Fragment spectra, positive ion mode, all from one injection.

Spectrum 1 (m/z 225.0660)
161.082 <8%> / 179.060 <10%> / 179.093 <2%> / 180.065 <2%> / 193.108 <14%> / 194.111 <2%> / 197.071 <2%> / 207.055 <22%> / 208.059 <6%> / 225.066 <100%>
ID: Likely phenazine-1-carboxylic acid, O=C(O)c1cccc2nc3ccccc3nc12 (C13H8N2O2, [M+H]+). Estimated probability 0.72. RT = 0.5 min.
Peaks:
- 179.060 C12H7N2+
- 197.071 C12H9N2O+
- 207.055 C13H7N2O+
- 225.066 precursor
Candidates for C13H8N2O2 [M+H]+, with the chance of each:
- phenazine-1-carboxylic acid, O=C(O)c1cccc2nc3ccccc3nc12, p=72%
- other, p=28%

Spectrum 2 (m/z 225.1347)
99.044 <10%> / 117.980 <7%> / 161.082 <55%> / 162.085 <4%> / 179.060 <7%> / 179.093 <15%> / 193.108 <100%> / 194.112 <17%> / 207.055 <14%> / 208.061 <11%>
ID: Best ion formula, uncertain: C10H17N4O2+. This spectrum alone may not be enough to confirm it. Estimated probability 0.82. RT = 0.6 min.
Peaks:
- 99.044 C5H7O2+
- 161.082 C8H9N4+
- 179.093 C8H11N4O+
- 193.108 C9H13N4O+
Candidates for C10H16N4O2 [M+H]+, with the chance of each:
- COC(CNc1c(C#N)c(C)nn1C)OC, p=40%
- other, p=60%

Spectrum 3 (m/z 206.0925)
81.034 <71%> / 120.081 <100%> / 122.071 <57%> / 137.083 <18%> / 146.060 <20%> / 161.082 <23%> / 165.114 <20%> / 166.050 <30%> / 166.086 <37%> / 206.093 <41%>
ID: Likely formula C10H11N3O2 ([M+H]+, ion C10H12N3O2+). Estimated probability 0.75. RT = 0.8 min.
Peaks:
- 81.034 C5H5O+
- 120.081 C8H10N+
- 122.071 C6H8N3+
- 137.083 C8H11NO+•
- 146.060 C9H8NO+
- 166.086 C9H12NO2+
- 206.093 precursor

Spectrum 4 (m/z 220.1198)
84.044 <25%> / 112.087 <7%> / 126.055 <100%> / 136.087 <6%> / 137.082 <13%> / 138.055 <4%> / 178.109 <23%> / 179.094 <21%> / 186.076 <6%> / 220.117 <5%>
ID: Best ion formula, uncertain: C10H14N5O+. Another ion of the same compound would help confirm this. RT = 1.1 min

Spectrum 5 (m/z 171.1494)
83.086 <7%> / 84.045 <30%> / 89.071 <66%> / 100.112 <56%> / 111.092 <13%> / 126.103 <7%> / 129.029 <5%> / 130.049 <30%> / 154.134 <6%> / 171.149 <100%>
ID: Likely formula C9H18N2O ([M+H]+, ion C9H19N2O+). Estimated probability 0.77. RT = 1.1 min.
Peaks:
- 83.086 C6H11+
- 84.045 C4H6NO+
- 89.071 C3H9N2O+
- 100.112 C6H14N+
- 111.092 C6H11N2+
- 171.149 precursor

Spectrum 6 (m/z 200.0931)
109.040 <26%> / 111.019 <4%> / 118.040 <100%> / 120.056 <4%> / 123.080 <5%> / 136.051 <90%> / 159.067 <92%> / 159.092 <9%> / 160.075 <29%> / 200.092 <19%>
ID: Best ion formula, uncertain: C10H10N5+. This spectrum alone may not be enough to confirm it. Estimated probability 0.78. RT = 1.2 min.
Peaks:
- 118.040 C6H4N3+
- 120.056 C6H6N3+
- 159.067 C8H7N4+
- 160.075 C8H8N4+•
- 200.092 precursor

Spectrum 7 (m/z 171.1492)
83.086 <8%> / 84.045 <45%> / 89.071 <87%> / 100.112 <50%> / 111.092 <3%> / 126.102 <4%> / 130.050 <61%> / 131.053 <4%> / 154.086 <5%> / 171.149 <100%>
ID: Likely formula C9H18N2O ([M+H]+, ion C9H19N2O+). Estimated probability 0.80. RT = 1.7 min.
Peaks:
- 83.086 C6H11+
- 84.045 C4H6NO+
- 89.071 C3H9N2O+
- 100.112 C6H14N+
- 171.149 precursor

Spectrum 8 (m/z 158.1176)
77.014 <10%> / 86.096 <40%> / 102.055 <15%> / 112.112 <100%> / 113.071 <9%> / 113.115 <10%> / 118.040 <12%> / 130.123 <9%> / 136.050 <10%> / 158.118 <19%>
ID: Likely formula C8H15NO2 ([M+H]+, ion C8H16NO2+). Likely class: Carboxylic acids and derivatives. Estimated probability 0.81. RT = 1.7 min.
Peaks:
- 86.096 C5H12N+
- 102.055 C4H8NO2+
- 112.112 C7H14N+
- 130.123 C7H16NO+
- 158.118 precursor

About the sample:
Species: Homo sapiens
Mass spectrometer: Q Exactive
This injection: treatment: tobramycin; extract: methanol, then water/methanol 4:1; method: HILIC positive DDA Q Exactive; material: sputum; clinical group: cystic fibrosis
Study: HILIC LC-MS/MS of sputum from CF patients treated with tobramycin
